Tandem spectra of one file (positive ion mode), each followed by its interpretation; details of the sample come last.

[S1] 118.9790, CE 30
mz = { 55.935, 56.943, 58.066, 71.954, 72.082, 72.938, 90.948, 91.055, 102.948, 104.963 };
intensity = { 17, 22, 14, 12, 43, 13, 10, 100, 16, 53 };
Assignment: Likely inorganic or metal-containing ion. A better scan would help confirm this. Retention time: 9.7 min.

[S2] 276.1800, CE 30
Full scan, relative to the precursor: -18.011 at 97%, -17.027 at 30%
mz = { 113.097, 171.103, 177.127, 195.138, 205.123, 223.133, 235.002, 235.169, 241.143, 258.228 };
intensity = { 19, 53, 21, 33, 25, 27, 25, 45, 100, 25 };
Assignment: Best ion formula, uncertain: C13H26NO5+. Retention time: 9.7 min.
Annotated peaks: 113.097 C7H13O+ | 171.103 C9H15O3+ | 195.138 C12H19O2+ (loss of CH7NO3) | 205.123 C13H17O2+ (loss of H9NO3) | 223.133 C13H19O3+ (loss of 2 H2O + NH3) | 241.143 C13H21O4+ (loss of H2O + NH3)

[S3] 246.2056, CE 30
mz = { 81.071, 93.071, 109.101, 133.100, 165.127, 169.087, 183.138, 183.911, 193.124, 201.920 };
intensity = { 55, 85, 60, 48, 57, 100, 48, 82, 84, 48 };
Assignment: Best ion formula, uncertain: C13H28NO3+. A better scan would help confirm this. Retention time: 9.7 min.

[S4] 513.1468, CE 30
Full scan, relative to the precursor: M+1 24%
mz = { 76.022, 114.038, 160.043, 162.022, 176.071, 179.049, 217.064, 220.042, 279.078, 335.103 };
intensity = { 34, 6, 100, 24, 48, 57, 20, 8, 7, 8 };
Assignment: C21H29N4O7S2+; most likely C21H28N4O7S2 as [M+H]+. No structure assigned. Retention time: 9.7 min.
Ranked candidates for C21H28N4O7S2 [M+H]+: CC1(C)SC(C(NC(=O)Cc2ccccc2)C(=O)NC(CS)C(=O)NCC(=O)O)NC1C(=O)O (in silico) (0.13) | not listed (0.87)
Annotated peaks: 76.022 C2H6NS+ | 114.038 C5H8NS+ | 160.043 C6H10NO2S+ | 162.022 C5H8NO3S+ | 176.071 C10H10NO2+

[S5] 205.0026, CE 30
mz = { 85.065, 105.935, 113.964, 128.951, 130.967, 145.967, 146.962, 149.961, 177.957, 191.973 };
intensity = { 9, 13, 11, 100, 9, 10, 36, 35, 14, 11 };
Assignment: Likely inorganic or metal-containing ion. Retention time: 9.7 min.

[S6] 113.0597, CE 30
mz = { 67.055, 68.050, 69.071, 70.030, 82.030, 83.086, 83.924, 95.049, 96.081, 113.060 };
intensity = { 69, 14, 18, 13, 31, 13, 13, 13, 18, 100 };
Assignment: The ion is C6H9O2+. A better scan would help confirm this. Retention time: 9.8 min.

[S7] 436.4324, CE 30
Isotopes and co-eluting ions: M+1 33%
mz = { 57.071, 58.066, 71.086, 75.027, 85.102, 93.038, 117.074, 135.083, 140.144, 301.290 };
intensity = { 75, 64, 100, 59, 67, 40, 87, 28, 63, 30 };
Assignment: Low-mass fragments fit 140.144 C9H18N+, 85.102 C6H13+, 71.086 C5H11+, 58.066 C3H8N+. Retention time: 9.7 min.

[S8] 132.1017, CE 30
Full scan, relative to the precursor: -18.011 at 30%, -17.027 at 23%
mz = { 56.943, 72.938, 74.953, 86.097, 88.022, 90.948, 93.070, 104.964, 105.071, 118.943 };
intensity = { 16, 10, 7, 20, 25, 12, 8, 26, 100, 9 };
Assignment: C6H14NO2+; most likely C6H13NO2 as [M+H]+. No structure assigned. Much of the strong signal is not assigned to this ion. Retention time: 9.7 min.

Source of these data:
Organism: Homo sapiens
Acquired on: Agilent 6545 QTOF
This injection: extract: 80% methanol; strain: MDA-MB-231; genotype: KDM2B knockdown (shKDM2B); material: breast cancer cells; chromatography: Reversed phase; Agilent InfityLab Poroshell 120 SB-C18 (100 x 2.1mm, 2.7um)
Data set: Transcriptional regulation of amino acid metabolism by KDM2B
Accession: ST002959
